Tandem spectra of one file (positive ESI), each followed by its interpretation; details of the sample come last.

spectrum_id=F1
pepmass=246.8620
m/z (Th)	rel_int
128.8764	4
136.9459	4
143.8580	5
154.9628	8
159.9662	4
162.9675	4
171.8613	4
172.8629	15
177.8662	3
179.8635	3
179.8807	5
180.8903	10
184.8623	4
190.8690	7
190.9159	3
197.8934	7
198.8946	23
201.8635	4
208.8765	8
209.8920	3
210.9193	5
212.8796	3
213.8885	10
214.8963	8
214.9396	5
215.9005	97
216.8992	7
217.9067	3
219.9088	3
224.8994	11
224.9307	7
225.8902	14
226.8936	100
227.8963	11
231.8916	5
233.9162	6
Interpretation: Reads as inorganic or metal-containing ion. RT = 12.4 min

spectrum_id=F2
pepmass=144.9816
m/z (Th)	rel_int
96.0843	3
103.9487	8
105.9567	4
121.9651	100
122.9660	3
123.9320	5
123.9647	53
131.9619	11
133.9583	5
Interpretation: Reads as inorganic or metal-containing ion. RT = 8.3 min

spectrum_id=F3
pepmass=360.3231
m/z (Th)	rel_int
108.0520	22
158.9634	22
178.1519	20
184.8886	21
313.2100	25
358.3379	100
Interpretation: Ion formula probably C22H43NNaO+. Another ion of the same compound would help confirm this. RT = 8.8 min

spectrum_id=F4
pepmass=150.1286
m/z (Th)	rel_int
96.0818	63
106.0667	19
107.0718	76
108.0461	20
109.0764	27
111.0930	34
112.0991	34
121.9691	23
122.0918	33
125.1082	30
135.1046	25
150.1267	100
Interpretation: Ion formula probably C10H16N+. A better scan would help confirm this. RT = 9.5 min

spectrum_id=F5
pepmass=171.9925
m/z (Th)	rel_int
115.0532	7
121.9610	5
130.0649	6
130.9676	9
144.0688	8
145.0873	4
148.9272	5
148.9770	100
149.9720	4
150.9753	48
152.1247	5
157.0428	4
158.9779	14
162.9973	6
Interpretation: Reads as inorganic or metal-containing ion. RT = 12.2 min

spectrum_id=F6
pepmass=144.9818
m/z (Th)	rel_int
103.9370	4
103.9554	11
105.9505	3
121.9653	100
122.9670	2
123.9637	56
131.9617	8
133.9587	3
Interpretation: Reads as inorganic or metal-containing ion. RT = 9.3 min

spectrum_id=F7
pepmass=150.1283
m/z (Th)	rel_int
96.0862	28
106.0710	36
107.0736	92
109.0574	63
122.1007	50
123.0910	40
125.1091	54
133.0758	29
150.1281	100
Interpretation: Ion formula probably C10H16N+. Some main peaks are unassigned, so the spectrum may be mixed. RT = 8.7 min

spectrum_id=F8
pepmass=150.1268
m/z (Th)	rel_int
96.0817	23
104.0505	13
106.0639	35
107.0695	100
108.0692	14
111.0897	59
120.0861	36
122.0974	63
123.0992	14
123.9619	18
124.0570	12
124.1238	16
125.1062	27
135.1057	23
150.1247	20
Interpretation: Low-mass fragments fit 122.0974 C8H12N+, 96.0817 C6H10N+. RT = 10.1 min

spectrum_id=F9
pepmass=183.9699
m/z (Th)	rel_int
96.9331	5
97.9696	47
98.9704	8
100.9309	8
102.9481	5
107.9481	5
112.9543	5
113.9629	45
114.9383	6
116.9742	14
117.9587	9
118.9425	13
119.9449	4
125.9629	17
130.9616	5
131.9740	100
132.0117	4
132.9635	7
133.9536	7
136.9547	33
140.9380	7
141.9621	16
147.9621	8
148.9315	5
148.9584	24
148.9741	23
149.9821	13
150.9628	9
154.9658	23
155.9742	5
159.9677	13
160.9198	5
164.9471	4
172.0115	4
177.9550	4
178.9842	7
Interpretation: Reads as inorganic or metal-containing ion. RT = 13.3 min

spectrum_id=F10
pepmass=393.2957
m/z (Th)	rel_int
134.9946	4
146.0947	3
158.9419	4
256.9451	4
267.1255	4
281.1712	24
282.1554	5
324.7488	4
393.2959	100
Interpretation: Ranked ion formulas (unconfirmed): C19H41N2O6+ (47% of fragment height). RT = 8.7 min

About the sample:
Source given for the study: animalia
MS platform: maXis
Preparation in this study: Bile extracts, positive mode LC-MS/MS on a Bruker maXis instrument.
Sample: method: positive mode LC-MS/MS, maXis; material: feces
Study: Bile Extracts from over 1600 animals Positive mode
